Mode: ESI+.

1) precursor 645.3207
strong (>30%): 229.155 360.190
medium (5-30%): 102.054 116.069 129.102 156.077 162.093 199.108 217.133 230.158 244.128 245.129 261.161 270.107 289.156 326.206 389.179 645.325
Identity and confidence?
Low-mass fragments fit 116.069 C5H10NO2+, 102.054 C4H8NO2+. It comes off at 5.8 min.

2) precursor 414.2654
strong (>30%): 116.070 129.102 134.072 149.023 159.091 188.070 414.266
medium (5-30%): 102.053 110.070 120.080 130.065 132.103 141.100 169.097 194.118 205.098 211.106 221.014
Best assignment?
Low-mass fragments fit 116.070 C5H10NO2+, 102.053 C4H8NO2+. It comes off at 5.9 min.

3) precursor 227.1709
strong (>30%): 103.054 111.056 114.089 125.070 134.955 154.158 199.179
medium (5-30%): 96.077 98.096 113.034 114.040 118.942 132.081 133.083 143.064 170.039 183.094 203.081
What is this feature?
Possibly a dimer of the ion at 114.089. Low-mass fragments fit 154.158 C10H20N+. It comes off at 5.8 min.

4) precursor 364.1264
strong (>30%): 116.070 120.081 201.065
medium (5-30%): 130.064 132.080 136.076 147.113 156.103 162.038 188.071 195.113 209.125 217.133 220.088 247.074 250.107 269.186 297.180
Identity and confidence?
Low-mass fragments fit 156.103 C8H14NO2+, 116.070 C5H10NO2+. It comes off at 5.9 min.

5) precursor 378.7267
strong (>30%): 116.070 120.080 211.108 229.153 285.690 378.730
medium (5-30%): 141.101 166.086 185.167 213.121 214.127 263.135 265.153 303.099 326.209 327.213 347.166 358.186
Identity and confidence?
Low-mass fragments fit 116.070 C5H10NO2+. It comes off at 5.8 min.

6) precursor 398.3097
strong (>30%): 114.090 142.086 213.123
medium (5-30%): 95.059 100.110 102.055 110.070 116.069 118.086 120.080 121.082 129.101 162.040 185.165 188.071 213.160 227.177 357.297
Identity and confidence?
Low-mass fragments fit 118.086 C5H12NO2+, 116.069 C5H10NO2+, 102.055 C4H8NO2+, 100.110 C6H14N+. It comes off at 5.9 min.

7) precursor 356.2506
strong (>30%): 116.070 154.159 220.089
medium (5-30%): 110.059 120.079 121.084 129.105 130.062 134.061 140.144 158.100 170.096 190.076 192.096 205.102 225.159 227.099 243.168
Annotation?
Best ion formula, uncertain: C18H34N3O4+. This scan alone may not settle the call. Confidence 0.67. It comes off at 5.9 min.
Peak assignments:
- 243.168 C12H23N2O3+
- 227.099 C10H15N2O4+
- 225.159 C12H21N2O2+
- 192.096 C6H14N3O4+
- 170.096 C12H12N+
- 154.159 C10H20N+
- 140.144 C9H18N+
- 134.061 C8H8NO+
- 116.070 C5H10NO2+
- 110.059 C6H8NO+

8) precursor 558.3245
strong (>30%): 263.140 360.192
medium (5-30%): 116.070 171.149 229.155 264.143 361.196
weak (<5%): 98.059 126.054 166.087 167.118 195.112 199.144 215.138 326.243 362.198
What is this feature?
[M+H]+ of C29H43N5O6; a weak lead is CC(C)C(N)C(=O)NC(C(=O)N1CCCC1C(=O)N1CCCC1C(=O)NC(Cc1ccccc1)C(=O)O)C(C)C or something close to it. Likely class: Polypeptides. Confidence 0.53. It comes off at 5.8 min.
Peak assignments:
- 360.192 C19H26N3O4+
- 229.155 C11H21N2O3+
- 195.112 C10H15N2O2+
- 171.149 C9H19N2O+
- 126.054 C6H8NO2+
- 116.070 C5H10NO2+
Ranked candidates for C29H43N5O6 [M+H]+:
- CC(C)C(N)C(=O)NC(C(=O)N1CCCC1C(=O)N1CCCC1C(=O)NC(Cc1ccccc1)C(=O)O)C(C)C, p=0.45
- other, p=0.55

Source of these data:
Sample origin: Photorhabdus or Xenorhabdus
MS platform: impact
Study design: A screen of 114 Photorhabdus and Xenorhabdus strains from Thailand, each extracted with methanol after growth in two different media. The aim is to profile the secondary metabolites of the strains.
Preparation in this study: Bacterial cultures grown in two media, extracted with methanol, analysed by LC-MS/MS on a Bruker impact qTOF.
Sample: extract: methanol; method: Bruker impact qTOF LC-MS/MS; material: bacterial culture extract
Study: PhotoXeno Thai screen
